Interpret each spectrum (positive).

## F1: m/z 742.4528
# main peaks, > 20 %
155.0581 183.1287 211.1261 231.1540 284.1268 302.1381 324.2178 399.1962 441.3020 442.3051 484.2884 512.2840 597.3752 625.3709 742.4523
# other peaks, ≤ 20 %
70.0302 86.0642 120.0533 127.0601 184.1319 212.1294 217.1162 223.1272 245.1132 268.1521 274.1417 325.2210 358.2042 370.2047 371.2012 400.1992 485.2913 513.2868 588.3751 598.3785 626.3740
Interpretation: Ion formula probably C38H60N7O8+. This spectrum alone may not be enough to confirm it. Confidence 0.51. RT 211 s.
Candidates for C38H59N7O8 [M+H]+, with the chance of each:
  CCC(C)C(NC(=O)C(NC(=O)C1CCCN1C(=O)C(Cc1ccccc1)NC(=O)C1CCCN1C(=O)CN)C(C)CC)C(=O)NC(C(=O)O)C(C)C 11%
  CCC(C)C(NC(=O)C1CCCN1C(=O)C(Cc1ccccc1)NC(=O)C1CCCN1C(=O)CN)C(=O)NC(CC(C)C)C(=O)NC(C(=O)O)C(C)C 6%
  none of these 83%
Peaks:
  742.4523 C38H60N7O8+ (precursor)
  625.3709 C33H49N6O6+
  597.3752 C32H49N6O5+
  588.3751 C31H50N5O6+
  484.2884 C21H38N7O6+
  399.1962 C27H27O3+
  371.2012 C26H27O2+
  370.2047 C11H28N7O7+
  358.2042 C10H28N7O7+
  302.1381 C17H20NO4+
  284.1268 C15H16N4O2+•
  274.1417 C12H16N7O+
  268.1521 C10H18N7O2+
  245.1132 C10H17N2O5+
  155.0581 C7H9NO3+•

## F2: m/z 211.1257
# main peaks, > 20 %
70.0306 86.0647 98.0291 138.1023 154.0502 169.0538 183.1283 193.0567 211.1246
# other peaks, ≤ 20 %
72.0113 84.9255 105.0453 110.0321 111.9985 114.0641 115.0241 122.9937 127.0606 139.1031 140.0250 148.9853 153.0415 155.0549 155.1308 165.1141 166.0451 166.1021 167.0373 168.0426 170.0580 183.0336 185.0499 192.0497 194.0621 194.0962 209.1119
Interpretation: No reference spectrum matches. No confident formula. RT 239 s.

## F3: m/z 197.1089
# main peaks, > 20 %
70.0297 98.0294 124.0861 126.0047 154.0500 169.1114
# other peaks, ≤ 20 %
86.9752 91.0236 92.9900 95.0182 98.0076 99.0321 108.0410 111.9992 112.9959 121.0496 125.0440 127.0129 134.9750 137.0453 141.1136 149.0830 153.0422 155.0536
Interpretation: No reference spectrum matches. No confident formula. RT 240 s.

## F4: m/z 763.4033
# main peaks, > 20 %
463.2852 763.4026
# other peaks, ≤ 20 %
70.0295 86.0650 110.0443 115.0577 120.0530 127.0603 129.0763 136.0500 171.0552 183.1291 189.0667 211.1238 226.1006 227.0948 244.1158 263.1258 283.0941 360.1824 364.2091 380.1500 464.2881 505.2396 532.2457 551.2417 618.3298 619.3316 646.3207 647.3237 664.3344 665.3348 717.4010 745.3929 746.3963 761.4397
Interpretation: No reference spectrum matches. No confident formula. Mass differences fit H2O to 745.3929. By mass alone: 136.0500 C6H6N3O+. RT 241 s.

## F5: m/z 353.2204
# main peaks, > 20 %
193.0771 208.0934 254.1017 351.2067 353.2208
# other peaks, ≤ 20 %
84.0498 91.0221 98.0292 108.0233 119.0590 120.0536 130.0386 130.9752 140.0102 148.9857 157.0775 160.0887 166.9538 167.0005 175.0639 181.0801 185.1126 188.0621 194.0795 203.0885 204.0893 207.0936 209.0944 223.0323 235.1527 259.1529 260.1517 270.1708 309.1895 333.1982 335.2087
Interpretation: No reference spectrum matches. No confident formula. Mass differences fit H2O to 335.2087. RT 246 s.

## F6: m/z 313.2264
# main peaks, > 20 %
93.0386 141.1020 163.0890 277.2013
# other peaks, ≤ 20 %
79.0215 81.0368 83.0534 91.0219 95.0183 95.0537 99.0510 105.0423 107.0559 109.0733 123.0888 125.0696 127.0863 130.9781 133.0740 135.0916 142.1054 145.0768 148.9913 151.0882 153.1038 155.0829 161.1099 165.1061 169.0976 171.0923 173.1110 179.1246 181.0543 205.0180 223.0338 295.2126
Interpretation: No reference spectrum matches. No confident formula. By mass alone: 141.1020 C7H13N2O+, 135.0916 C8H11N2+, 127.0863 C6H11N2O+. RT 246 s.

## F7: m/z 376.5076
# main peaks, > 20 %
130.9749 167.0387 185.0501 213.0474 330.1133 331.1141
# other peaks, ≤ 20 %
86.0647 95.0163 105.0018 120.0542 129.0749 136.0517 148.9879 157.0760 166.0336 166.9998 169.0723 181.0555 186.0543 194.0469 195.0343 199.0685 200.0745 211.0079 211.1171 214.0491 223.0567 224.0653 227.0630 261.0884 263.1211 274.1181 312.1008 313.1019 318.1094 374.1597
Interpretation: Likely inorganic or metal-containing ion. This scan alone may not settle the call. Confidence 0.78. RT 247 s.

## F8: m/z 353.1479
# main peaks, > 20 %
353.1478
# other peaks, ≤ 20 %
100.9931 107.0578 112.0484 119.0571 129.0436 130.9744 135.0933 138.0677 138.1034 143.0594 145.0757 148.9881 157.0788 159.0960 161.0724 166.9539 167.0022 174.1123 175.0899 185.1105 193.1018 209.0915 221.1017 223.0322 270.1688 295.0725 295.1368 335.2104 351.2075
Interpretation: Ion formula probably C18H22N2NaO4+. This scan alone may not settle the call. RT 254 s.

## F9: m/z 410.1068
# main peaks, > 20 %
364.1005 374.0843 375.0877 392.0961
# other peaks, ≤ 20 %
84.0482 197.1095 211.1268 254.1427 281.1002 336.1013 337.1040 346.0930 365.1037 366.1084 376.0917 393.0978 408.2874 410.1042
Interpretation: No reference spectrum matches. No confident formula. Mass differences fit H2O to 392.0961, 2 H2O to 374.0843, CH2O2 to 364.1005. RT 261 s.

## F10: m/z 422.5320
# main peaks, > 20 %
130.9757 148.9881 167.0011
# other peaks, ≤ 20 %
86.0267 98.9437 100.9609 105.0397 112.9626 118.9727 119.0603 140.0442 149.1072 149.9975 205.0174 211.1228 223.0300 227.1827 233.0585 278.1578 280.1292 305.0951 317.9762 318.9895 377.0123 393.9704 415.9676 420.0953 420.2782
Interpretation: Likely inorganic or metal-containing ion. Confidence 0.80. RT 267 s.

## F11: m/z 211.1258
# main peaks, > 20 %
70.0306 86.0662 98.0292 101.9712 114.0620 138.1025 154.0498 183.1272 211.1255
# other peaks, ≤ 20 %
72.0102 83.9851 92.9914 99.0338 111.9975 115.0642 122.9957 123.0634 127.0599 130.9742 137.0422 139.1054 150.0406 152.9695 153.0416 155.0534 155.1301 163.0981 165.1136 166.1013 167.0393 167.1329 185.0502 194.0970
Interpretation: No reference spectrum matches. No confident formula. RT 269 s.

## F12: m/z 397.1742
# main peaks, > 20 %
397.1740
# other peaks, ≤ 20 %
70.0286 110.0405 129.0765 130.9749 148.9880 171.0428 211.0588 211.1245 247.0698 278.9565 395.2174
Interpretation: Ion formula probably C20H26N2NaO5+. This scan alone may not settle the call. RT 277 s.

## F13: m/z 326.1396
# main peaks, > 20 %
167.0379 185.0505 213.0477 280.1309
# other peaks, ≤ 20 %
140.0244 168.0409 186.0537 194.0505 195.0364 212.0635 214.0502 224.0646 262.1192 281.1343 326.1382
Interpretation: Ion formula probably C19H20NO4+. Much of the strong signal is not assigned to this ion. RT 277 s.

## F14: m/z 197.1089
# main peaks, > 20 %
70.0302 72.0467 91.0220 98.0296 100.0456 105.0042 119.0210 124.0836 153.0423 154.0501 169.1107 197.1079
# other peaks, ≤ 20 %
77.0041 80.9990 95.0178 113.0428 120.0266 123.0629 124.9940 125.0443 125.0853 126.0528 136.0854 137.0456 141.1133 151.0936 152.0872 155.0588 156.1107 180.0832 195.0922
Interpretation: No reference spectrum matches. No confident formula. Mass differences fit NH3 to 180.0832. RT 286 s.

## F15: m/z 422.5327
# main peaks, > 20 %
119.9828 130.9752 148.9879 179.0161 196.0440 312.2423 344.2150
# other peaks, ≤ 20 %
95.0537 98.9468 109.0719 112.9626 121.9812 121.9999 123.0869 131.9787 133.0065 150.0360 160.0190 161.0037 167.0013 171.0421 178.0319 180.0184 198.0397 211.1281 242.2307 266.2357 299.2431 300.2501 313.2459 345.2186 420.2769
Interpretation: Likely inorganic or metal-containing ion. This scan alone may not settle the call. Confidence 0.78. RT 301 s.

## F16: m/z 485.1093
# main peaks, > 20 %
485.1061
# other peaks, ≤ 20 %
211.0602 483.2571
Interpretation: Likely siloxane background ion. This scan alone may not settle the call. Confidence 0.93. RT 348 s.

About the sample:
Source given for the study: Skin microbe isolates
Instrument: impact HD
Preparation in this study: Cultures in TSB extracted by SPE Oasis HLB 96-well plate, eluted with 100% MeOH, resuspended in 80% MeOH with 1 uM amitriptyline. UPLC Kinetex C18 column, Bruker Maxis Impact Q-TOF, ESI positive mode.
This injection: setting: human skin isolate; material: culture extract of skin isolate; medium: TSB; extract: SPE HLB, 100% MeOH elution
Project: Human Skin Microbiome Isolates
Tags: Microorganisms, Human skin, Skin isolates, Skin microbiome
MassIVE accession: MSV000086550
